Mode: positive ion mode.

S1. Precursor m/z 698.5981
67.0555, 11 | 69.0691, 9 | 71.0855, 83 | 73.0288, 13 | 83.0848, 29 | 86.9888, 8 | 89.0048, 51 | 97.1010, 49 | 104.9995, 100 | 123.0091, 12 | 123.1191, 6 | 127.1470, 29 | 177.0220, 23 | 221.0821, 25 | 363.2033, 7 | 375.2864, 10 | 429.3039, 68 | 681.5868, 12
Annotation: Low-mass fragments fit 127.1470 C9H19+, 97.1010 C7H13+, 83.0848 C6H11+, 73.0288 C3H5O2+, 71.0855 C5H11+, 69.0691 C5H9+. Elutes at 10.8 min.

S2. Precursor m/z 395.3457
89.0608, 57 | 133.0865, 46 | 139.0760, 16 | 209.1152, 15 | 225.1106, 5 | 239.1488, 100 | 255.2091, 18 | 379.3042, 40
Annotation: Low-mass fragments fit 139.0760 C8H11O2+, 133.0865 C6H13O3+. Often a marker: 133.0865 (polyethylene glycol unit); isomers are possible. Elutes at 13.4 min.

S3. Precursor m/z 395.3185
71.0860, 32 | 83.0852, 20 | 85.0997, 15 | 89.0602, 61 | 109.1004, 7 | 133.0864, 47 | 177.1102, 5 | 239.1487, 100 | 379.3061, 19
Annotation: Low-mass fragments fit 133.0864 C6H13O3+, 109.1004 C8H13+, 89.0602 C4H9O2+, 83.0852 C6H11+, 71.0860 C5H11+. Often a marker: 133.0864 (polyethylene glycol unit), 89.0602 (polyethylene glycol unit); isomers are possible. Elutes at 10.1 min.

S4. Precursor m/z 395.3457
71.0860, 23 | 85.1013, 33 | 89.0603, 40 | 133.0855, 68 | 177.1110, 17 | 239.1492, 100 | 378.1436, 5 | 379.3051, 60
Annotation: Low-mass fragments fit 89.0603 C4H9O2+, 85.1013 C6H13+, 71.0860 C5H11+. Often a marker: 89.0603 (polyethylene glycol unit); isomers are possible. Elutes at 12.7 min.

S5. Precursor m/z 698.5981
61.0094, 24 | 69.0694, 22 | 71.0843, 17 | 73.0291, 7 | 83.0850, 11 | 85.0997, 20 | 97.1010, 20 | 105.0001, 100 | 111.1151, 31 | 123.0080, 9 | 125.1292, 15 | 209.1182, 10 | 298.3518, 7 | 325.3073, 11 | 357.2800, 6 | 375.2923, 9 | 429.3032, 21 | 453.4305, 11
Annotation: Low-mass fragments fit 97.1010 C7H13+, 83.0850 C6H11+, 73.0291 C3H5O2+, 69.0694 C5H9+. Elutes at 12.1 min.

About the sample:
Instrument: 6560 Q-TOF LC/MS
Study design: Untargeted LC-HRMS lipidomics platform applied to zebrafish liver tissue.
Preparation in this study: Lipid extraction of zebrafish liver; LC-MS/MS on an Agilent 6560 ion mobility Q-TOF, MS2 acquisition of pooled QC samples.
This injection: run type: pooled QC
Project: Lipidomics of zebrafish liver tissues
